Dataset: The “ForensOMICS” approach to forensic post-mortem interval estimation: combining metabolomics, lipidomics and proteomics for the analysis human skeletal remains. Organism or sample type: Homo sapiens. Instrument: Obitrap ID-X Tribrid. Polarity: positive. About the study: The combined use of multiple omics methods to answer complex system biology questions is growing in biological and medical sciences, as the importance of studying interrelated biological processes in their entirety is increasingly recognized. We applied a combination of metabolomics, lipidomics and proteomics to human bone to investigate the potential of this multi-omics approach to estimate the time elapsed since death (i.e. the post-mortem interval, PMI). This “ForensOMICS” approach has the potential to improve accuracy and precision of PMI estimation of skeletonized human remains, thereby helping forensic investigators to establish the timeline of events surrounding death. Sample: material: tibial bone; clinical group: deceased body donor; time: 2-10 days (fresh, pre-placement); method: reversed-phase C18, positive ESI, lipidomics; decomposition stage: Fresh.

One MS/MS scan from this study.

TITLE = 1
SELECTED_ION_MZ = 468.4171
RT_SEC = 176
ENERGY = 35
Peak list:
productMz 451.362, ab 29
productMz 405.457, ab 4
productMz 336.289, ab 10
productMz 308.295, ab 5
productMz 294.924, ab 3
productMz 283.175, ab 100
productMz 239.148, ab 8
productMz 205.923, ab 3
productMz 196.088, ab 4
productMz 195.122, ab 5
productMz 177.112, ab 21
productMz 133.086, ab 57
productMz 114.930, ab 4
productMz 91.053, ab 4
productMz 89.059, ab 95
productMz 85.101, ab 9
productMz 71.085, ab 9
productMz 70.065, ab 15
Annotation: Low-mass fragments fit 89.059 C4H9O2+, 85.101 C6H13+, 71.085 C5H11+, 70.065 C4H8N+. Often a marker: 89.059 (polyethylene glycol unit); isomers are possible.
